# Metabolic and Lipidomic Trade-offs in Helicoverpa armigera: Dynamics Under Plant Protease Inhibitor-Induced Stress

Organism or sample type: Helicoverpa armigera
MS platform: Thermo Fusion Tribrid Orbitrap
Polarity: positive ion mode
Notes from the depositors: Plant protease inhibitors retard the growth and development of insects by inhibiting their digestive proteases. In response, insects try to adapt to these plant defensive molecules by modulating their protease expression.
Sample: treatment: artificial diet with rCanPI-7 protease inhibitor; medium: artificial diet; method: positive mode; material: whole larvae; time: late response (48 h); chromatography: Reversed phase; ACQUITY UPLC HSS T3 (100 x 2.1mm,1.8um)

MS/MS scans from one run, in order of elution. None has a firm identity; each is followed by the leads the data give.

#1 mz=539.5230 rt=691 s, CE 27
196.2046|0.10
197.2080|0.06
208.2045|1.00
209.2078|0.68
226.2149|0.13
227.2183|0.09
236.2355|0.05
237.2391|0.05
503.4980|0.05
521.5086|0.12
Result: A weak lead: Cer 34:1;O2, C34H67NO3, [M+H]+. The selected precursor is its M+1 isotope peak. Estimated probability 0.65.

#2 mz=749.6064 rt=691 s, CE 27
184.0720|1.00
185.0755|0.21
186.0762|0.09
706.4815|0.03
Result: A weak lead: SM 36:1;O3, C41H83N2O7P, [M+H]+. The selected precursor is its M+2 isotope peak. Estimated probability 0.53.

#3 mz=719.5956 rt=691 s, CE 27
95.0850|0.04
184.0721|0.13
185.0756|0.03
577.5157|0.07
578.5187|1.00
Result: Tentative composition C40H82N2O6P+. The selected precursor is its M+2 isotope peak. The spectrum may be mixed.

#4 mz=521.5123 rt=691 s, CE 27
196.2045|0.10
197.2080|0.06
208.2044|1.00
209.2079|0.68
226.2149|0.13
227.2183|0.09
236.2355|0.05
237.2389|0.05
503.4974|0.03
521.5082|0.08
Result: Likely the lipid Cer 34:1;O2 (C34H67NO3, [M+H-H2O]+). The selected precursor is its M+1 isotope peak. Estimated probability 0.72.

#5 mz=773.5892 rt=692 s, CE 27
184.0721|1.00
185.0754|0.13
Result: Tentative composition C43H83NO8P+.

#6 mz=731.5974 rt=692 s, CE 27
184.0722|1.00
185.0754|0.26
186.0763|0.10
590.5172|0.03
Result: A weak lead: SM 36:2;O2, C41H81N2O6P, [M+H]+. The selected precursor is its M+2 isotope peak. Estimated probability 0.64.

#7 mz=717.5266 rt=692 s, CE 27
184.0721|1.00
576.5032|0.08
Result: Composition C39H75NO8P+; not identified further. Class: Glycerophospholipids. The selected precursor is its M+1 isotope peak. Estimated probability 0.96. The spectrum may be mixed.

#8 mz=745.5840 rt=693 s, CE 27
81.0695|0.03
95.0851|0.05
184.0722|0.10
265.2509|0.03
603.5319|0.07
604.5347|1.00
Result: Composition C41H82N2O7P+; not identified further. This scan alone may not settle the call. The spectrum may be mixed.

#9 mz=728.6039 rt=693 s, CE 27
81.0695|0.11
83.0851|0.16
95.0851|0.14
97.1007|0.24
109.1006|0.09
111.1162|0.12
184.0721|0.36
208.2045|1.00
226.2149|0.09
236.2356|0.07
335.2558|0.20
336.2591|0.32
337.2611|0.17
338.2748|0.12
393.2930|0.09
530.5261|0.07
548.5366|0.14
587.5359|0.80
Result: Small ions: 111.1162 C8H15+, 109.1006 C8H13+, 97.1007 C7H13+, 95.0851 C7H11+, 83.0851 C6H11+, 81.0695 C6H9+. The spectrum may be mixed.

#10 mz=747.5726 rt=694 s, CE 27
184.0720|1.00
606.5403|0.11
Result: [M+H]+ of PC 33:1, C41H80NO8P. The selected precursor is its M+1 isotope peak. Estimated probability 0.91. The spectrum may be mixed.

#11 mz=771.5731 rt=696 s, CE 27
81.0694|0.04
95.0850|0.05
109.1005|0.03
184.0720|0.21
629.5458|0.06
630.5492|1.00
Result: Composition C43H81NO8P+; not identified further. The selected precursor is its M+1 isotope peak.

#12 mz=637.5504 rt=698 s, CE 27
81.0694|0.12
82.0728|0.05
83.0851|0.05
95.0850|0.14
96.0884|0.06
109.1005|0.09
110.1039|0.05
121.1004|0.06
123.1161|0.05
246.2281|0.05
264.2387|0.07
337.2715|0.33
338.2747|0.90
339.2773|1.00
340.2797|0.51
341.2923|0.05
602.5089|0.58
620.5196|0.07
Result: Neutral losses: H2O + NH3 to 602.5089. Small ions: 123.1161 C9H15+, 121.1004 C9H13+, 109.1005 C8H13+, 95.0850 C7H11+, 81.0694 C6H9+.

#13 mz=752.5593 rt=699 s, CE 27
81.0695|0.03
85.1007|0.05 <C6H13+>
95.0850|0.05 <C7H11+>
146.9809|0.03
217.1935|0.05 <C16H25+>
220.2045|0.05 <C15H26N+>
234.2199|1.00 <C16H28N+>
335.2557|0.22 <C21H35O3+>
337.2713|0.13 <C21H37O3+>
416.2895|0.04
418.3051|0.06 <C22H45NO4P+>
568.5026|0.05
569.5059|0.30 <C42H65+>
572.5363|0.55 <C38H70NO2+>
574.5514|0.05 <C38H72NO2+>
590.5464|0.03
611.5359|0.15 <C41H71O3+>
693.4979|0.20
Result: A weak lead: PE O-38:5, C43H78NO7P, [M+H]+. Estimated probability 0.55.

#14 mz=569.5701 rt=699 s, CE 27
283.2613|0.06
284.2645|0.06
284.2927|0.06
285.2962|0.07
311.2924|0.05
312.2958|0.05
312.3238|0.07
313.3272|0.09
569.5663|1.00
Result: Composition C36H74NO3+; not identified further. The selected precursor is its M+1 isotope peak.

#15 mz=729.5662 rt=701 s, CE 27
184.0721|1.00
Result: Tentative composition C41H79NO7P+. The selected precursor is its M+1 isotope peak. Estimated probability 0.63. The spectrum may be mixed.
